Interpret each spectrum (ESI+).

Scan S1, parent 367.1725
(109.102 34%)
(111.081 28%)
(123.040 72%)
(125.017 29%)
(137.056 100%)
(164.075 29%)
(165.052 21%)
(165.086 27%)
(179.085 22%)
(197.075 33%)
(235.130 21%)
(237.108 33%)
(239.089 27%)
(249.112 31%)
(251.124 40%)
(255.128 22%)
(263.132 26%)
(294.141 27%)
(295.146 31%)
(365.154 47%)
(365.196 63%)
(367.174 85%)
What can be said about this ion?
Best ion formula, uncertain: C17H28NaO7+. The call may need more than this one scan. It comes off at 8.2 min.

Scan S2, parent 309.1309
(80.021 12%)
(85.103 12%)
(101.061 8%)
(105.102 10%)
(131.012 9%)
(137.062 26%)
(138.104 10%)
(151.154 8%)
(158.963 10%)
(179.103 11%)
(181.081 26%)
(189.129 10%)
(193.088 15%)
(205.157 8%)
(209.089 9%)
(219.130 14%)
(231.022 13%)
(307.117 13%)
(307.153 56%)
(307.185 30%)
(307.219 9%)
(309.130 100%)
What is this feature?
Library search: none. No confident formula. Small ions: 105.102 C4H13N2O+, 101.061 C5H9O2+. It comes off at 8.3 min.

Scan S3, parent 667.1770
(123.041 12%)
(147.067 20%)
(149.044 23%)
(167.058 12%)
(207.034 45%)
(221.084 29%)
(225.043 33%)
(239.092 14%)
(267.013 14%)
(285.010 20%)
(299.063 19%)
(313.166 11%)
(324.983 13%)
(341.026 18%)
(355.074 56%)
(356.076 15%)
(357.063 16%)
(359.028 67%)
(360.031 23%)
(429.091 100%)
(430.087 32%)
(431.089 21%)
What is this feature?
Reads as siloxane background ion. Confidence 0.95. It comes off at 8.3 min.

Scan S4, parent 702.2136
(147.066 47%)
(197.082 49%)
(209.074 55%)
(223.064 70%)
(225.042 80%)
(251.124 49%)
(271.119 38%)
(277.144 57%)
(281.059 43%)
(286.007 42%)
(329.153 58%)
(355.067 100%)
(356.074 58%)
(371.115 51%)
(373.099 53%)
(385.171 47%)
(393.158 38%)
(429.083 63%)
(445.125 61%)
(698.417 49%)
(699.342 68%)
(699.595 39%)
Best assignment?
Reads as siloxane background ion. This scan alone may not settle the call. Confidence 0.93. It comes off at 8.3 min.

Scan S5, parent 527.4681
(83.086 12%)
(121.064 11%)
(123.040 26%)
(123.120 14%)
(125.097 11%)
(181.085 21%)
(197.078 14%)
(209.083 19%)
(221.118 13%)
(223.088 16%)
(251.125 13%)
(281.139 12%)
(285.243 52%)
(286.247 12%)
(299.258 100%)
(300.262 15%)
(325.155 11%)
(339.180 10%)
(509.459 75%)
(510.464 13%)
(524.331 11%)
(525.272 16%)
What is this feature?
Best ion formula, uncertain: C32H63O5+. It comes off at 8.4 min.
Peak assignments: 509.459: C32H61O4+; 299.258: C18H35O3+; 285.243: C17H33O3+; 125.097: C8H13O+; 83.086: C6H11+

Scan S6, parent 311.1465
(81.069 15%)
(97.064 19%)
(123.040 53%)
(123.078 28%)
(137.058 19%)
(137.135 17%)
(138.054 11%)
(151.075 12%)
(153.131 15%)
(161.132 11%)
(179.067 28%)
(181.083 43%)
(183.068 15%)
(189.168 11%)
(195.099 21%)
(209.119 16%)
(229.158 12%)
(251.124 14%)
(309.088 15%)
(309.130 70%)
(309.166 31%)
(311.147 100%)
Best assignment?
Best ion formula, uncertain: C14H24NaO6+. This scan alone may not settle the call. It comes off at 8.4 min.

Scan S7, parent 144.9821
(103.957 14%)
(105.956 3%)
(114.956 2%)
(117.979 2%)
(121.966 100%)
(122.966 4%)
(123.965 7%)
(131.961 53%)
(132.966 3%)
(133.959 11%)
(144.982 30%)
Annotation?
Reads as inorganic or metal-containing ion. Confidence 0.80. It comes off at 8.5 min.

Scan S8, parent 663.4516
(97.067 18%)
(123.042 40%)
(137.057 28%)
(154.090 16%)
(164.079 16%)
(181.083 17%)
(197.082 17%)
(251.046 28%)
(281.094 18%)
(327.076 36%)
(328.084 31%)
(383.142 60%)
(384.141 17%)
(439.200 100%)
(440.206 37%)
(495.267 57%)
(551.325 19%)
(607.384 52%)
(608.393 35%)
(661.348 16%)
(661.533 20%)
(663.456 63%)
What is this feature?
The ion is C42H64O4P+. This scan alone may not settle the call. It comes off at 8.5 min.

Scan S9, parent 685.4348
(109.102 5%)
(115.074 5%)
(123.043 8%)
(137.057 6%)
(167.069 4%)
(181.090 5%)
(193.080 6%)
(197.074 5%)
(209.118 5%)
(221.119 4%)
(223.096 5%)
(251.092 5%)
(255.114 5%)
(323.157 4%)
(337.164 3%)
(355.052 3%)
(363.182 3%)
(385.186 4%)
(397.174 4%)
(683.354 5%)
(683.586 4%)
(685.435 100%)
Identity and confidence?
Best ion formula, uncertain: C42H63NaO4P+. This ion alone may not settle the call. It comes off at 8.5 min.

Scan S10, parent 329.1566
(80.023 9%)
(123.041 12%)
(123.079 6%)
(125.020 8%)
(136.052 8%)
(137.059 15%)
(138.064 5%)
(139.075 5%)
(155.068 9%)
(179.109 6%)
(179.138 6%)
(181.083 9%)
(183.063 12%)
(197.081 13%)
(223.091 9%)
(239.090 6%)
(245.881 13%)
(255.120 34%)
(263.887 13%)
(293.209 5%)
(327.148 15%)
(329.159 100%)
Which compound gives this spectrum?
Best ion formula, uncertain: C14H26NaO7+. This ion alone may not settle the call. Confidence 0.75. It comes off at 8.6 min.
Peak assignments: 329.159: C14H26NaO7+ precursor; 255.120: C11H20NaO5+; 239.090: C10H16NaO5+; 183.063: C7H12NaO4+; 181.083: C8H14NaO3+; 155.068: C6H12NaO3+; 139.075: C8H11O2+; 137.059: C6H10NaO2+; 136.052: C8H8O2+•; 125.020: C4H6NaO3+; 123.079: C6H12NaO+; 123.041: C5H8NaO2+

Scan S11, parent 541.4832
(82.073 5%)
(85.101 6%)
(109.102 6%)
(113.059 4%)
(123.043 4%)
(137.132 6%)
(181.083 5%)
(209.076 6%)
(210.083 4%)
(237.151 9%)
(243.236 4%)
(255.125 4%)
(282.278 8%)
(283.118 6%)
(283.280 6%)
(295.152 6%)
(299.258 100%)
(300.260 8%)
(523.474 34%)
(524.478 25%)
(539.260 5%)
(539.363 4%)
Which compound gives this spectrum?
C33H65O5+; most likely C33H64O5 as [M+H]+. No structure assigned. Class: Glycerolipids. Confidence 0.87. It comes off at 8.6 min.
Peak assignments: 523.474: C33H63O4+; 299.258: C18H35O3+; 109.102: C8H13+; 85.101: C6H13+

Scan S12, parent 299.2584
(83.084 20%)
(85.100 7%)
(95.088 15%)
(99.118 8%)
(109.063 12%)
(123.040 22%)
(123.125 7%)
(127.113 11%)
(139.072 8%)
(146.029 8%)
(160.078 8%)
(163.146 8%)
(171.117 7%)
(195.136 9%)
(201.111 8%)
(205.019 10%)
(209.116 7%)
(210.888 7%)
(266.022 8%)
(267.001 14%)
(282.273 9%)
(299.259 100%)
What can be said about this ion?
Best ion formula, uncertain: C18H35O3+. Possibly formed in the source. It comes off at 8.6 min.

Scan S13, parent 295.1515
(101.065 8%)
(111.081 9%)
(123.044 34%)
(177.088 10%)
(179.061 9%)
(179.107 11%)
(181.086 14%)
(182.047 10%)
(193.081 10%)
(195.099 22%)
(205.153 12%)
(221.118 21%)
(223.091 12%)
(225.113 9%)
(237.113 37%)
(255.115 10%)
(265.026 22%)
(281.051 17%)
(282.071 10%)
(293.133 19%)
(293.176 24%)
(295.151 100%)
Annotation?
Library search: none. No confident formula. Small ions: 111.081 C7H11O+. It comes off at 8.6 min.

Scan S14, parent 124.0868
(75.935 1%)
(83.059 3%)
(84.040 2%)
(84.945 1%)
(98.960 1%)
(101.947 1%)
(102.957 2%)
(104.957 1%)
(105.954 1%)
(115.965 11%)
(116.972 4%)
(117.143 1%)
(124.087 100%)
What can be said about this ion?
Best ion formula, uncertain: C6H10N3+. It comes off at 8.6 min.

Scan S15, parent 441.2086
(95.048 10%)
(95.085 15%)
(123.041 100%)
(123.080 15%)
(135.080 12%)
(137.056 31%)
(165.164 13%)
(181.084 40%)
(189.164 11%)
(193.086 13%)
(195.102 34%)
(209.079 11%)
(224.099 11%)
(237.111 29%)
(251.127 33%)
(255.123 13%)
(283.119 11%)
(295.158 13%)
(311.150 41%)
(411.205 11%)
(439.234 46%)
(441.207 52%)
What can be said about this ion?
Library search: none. No confident formula. Small ions: 165.164 C12H21+, 95.085 C7H11+. It comes off at 8.7 min.

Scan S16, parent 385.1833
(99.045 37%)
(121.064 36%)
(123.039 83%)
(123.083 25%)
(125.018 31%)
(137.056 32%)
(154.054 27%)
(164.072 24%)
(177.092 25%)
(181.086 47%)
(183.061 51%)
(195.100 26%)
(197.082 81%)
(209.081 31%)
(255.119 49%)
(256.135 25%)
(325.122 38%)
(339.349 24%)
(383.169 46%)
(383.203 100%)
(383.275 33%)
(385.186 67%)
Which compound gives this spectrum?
Reads as siloxane background ion. This scan alone may not settle the call. Confidence 0.93. It comes off at 8.7 min.

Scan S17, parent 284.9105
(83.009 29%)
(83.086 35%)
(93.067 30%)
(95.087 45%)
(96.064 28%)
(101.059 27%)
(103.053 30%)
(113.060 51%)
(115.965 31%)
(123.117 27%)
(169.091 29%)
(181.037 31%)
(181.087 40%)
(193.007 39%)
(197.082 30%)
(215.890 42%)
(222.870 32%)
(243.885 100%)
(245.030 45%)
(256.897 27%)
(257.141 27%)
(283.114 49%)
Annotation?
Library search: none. No confident formula. Small ions: 83.086 C6H11+. It comes off at 8.7 min.

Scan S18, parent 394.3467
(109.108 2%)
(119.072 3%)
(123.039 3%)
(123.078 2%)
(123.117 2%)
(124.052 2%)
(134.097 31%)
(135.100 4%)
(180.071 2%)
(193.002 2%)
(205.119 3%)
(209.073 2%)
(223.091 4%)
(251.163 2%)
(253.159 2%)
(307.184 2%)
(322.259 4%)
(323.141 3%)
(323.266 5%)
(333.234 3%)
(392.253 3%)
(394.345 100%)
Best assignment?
C28H44N+; most likely C28H43N as [M+H]+. No structure assigned. Class: Benzene and substituted derivatives. Confidence 0.75. It comes off at 8.8 min.
Possible structures for C28H43N [M+H]+ (probability): DODPA, CC(C)(C)CC(C)(C)c1ccc(Nc2ccc(C(C)(C)CC(C)(C)C)cc2)cc1: 30%; CCC(C)CC(C)(C)c1ccc(Nc2ccc(C(C)(C)CC(C)(C)C)cc2)cc1: 5%; none of these: 65%
Peak assignments: 394.345: C28H44N+ precursor; 134.097: C9H12N+; 123.117: C9H15+

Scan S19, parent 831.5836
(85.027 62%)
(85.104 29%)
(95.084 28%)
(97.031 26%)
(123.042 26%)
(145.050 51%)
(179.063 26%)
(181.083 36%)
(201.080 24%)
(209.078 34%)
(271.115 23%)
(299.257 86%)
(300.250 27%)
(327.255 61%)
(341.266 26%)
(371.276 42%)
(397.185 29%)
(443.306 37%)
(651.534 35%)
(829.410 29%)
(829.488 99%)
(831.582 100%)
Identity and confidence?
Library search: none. No confident formula. It comes off at 8.9 min.

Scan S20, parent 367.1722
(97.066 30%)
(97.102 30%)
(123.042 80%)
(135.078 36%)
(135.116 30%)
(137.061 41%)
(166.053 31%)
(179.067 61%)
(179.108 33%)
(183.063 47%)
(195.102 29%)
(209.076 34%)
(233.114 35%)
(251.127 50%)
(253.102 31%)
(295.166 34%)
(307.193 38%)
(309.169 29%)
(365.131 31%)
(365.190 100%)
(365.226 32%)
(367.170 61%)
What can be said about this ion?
Best ion formula, uncertain: C19H23N6S+. This scan alone may not settle the call. It comes off at 8.9 min.

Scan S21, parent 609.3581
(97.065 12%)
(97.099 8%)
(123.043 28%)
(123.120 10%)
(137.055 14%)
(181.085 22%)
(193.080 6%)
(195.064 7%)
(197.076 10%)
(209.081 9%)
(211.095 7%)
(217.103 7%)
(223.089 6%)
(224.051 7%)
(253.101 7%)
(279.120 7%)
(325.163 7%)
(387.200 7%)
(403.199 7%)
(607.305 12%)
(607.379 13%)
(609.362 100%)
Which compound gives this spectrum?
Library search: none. No confident formula. Small ions: 97.065 C6H9O+. It comes off at 8.9 min.

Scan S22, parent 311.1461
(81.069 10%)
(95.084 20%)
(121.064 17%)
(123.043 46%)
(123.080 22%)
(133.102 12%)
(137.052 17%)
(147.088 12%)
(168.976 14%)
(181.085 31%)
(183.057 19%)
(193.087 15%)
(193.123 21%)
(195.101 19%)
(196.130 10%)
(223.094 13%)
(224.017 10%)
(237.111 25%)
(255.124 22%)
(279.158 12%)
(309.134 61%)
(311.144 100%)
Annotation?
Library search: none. No confident formula. Small ions: 133.102 C10H13+, 81.069 C6H9+. It comes off at 9.0 min.

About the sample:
Organism: Eggerthella lenta
MS platform: maXis
Preparation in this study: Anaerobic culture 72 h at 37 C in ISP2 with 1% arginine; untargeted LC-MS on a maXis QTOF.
This injection: strain: 1356FAA; setting: anaerobic, 37 C; medium: ISP2 with 1% arginine; time: 72 h; method: maXis
Study: UCSF E lenta cultures of 30 isolates
Accession: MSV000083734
